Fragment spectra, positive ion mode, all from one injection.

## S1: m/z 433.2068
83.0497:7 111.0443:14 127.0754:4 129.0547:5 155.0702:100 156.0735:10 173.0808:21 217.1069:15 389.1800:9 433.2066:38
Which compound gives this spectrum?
Tentatively 1,4,7,14,17,20-hexaoxacyclohexacosane-8,13,21,26-tetrone, O=C1CCCCC(=O)OCCOCCOC(=O)CCCCC(=O)OCCOCCO1 (C20H32O10, [M+H]+). Class: Carboxylic acids and derivatives. Confidence 0.67. Retention time: 1.3 min.
Chance of each structure for C20H32O10 [M+H]+: 1,4,7,14,17,20-hexaoxacyclohexacosane-8,13,21,26-tetrone, O=C1CCCCC(=O)OCCOCCOC(=O)CCCCC(=O)OCCOCCO1 0.67; other 0.33
Peak assignments: m/z 83.0497 C5H7O+; m/z 111.0443 C6H7O2+; m/z 127.0754 C7H11O2+; m/z 129.0547 C6H9O3+; m/z 173.0808 C8H13O4+; m/z 217.1069 C10H17O5+; m/z 389.1800 C18H29O9+; m/z 433.2066 precursor

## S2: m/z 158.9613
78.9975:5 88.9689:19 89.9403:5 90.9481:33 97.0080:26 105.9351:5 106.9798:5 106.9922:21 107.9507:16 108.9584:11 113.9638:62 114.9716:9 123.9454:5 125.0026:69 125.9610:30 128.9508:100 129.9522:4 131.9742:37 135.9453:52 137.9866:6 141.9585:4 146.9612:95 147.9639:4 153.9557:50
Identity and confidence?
Reads as inorganic or metal-containing ion. Confidence 0.80. Retention time: 1.3 min.

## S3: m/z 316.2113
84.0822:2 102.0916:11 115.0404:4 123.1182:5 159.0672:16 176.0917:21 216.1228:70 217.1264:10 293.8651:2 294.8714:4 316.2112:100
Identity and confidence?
Likely formula C16H29NO5 ([M+H]+, ion C16H30NO5+). A better scan would help confirm this. Confidence 0.87. Retention time: 1.3 min.
Chance of each structure for C16H29NO5 [M+H]+: COC(=O)CCC(=O)OCCN1C(C)(C)CC(O)CC1(C)C 0.19; other 0.81
Peak assignments: m/z 102.0916 C5H12NO+; m/z 159.0672 C10H9NO+•; m/z 176.0917 C7H14NO4+; m/z 216.1228 C10H18NO4+; m/z 316.2112 precursor

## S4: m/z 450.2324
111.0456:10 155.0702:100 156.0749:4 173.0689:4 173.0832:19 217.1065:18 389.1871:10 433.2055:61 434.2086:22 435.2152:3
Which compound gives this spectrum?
Ion formula C20H36NO10+; adduct and structure open. This ion alone may not settle the call. Retention time: 1.3 min.

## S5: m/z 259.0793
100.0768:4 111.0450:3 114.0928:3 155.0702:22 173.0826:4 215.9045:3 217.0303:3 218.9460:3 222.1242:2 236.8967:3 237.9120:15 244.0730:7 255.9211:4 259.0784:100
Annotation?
Tentative composition C9H16NaO7+. This ion alone may not settle the call. Retention time: 1.3 min.

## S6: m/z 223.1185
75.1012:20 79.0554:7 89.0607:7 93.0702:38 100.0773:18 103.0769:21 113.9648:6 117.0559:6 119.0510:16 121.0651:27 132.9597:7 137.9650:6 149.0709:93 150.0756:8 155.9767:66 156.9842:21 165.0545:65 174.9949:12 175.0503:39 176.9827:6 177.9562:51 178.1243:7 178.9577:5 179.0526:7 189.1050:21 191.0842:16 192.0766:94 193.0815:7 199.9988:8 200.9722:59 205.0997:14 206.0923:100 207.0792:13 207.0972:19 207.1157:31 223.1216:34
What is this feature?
Tentative composition C9H19O6+. A better scan would help confirm this. Some main peaks are unassigned, so the spectrum may be mixed. Retention time: 1.3 min.

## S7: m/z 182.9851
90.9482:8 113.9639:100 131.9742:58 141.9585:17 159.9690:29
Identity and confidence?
Reads as inorganic or metal-containing ion. Confidence 0.80. Retention time: 1.3 min.

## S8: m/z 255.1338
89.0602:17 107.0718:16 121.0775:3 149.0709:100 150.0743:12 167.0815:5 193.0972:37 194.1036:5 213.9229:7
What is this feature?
Tentative composition C12H19N2O4+. The call may need more than this one scan. Confidence 0.73. Retention time: 1.3 min.
Chance of each structure for C12H18N2O4 [M+H]+: Cc1ccc(NC(=O)OCCOCCO)cc1N 0.11; Cc1ccc(N)cc1NC(=O)OCCOCCO 0.08; other 0.81
Peak assignments: m/z 89.0602 C4H9O2+; m/z 149.0709 C8H9N2O+; m/z 167.0815 C8H11N2O2+; m/z 193.0972 C10H13N2O2+

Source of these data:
Sample origin: Homo sapiens
Instrument: Q Exactive
Preparation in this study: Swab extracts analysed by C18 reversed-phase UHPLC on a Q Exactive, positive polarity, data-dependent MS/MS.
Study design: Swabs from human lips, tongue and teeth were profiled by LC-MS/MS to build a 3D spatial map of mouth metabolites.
Material: mouth swab
Method: C18 RP-UHPLC, Q Exactive, positive mode
Title: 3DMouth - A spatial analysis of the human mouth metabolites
